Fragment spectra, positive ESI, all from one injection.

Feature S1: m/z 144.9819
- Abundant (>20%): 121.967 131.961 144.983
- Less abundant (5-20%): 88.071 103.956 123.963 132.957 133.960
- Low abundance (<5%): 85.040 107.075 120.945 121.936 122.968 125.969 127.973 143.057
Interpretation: Reads as inorganic or metal-containing ion. RT 589 s.

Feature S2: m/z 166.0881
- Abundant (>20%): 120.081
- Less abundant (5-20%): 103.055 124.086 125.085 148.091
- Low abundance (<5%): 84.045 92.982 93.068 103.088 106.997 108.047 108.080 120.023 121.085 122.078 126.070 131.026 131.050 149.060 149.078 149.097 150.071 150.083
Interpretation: Tentative composition C6H16NO2S+. A better scan would help confirm this. RT 591 s.

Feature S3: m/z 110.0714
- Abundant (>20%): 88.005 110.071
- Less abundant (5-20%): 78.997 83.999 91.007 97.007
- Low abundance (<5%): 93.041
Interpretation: Likely formula C5H7N3 ([M+H]+, ion C5H8N3+). RT 593 s.

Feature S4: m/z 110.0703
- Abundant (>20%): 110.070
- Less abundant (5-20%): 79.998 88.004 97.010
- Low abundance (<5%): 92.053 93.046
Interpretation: The ion is C5H8N3+. A better scan would help confirm this. RT 597 s.

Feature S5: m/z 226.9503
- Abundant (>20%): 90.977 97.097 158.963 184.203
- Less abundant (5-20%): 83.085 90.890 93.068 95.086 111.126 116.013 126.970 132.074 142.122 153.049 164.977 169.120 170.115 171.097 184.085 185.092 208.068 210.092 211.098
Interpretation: Likely salt cluster ion: C3H3O6Na4+. A better scan would help confirm this. RT 597 s.

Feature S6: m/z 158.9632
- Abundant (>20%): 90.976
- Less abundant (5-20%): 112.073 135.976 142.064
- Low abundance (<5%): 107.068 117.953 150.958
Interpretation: Likely salt cluster ion: C2H2O4Na3+. A better scan would help confirm this. RT 597 s.

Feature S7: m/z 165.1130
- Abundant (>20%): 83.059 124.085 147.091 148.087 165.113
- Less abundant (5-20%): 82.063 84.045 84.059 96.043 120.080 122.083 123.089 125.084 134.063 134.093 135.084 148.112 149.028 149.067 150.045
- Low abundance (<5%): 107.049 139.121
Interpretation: Tentative composition C8H13N4+. RT 597 s.

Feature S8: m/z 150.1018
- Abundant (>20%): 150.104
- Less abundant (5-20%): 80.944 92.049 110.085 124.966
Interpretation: Likely formula C8H11N3 ([M+H]+, ion C8H12N3+). RT 598 s.
Annotated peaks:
  150.104 C8H12N3+ (precursor)
  92.049 C6H6N+ (loss of C2H6N2)
Ranked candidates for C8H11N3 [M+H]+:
  2-[3-methyl-5-(methylamino)-1H-pyrrol-2-yl]acetonitrile, CNc1cc(C)c(CC#N)[nH]1 0.15
  something else 0.85

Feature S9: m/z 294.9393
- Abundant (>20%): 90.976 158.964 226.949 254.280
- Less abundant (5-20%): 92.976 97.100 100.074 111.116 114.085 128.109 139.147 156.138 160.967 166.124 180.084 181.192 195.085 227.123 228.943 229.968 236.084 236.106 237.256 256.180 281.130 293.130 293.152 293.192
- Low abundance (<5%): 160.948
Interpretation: Formula: undetermined. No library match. RT 599 s.

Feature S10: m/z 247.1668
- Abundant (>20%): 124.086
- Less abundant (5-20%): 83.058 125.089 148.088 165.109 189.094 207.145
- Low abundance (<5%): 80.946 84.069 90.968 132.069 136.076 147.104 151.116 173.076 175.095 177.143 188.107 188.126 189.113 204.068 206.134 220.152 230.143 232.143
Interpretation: Tentative composition C12H19N6+. A better scan would help confirm this. RT 599 s.
Annotated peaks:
  124.086 C6H10N3+

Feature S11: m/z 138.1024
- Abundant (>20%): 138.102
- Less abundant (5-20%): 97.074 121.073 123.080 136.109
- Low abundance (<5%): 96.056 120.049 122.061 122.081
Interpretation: The ion is C7H12N3+. A better scan would help confirm this. RT 600 s.

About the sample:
Species named by the depositors: Homo sapiens
MS platform: maXis
Extract: SPE, 100% methanol elution
Method: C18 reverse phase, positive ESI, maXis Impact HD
Setting: aerobic
Material: culture supernatant
Medium: reinforced clostridial medium
Strain: Lactobacillus gasseri SJ-9E-US
Project: HMP cultures full set
Accession: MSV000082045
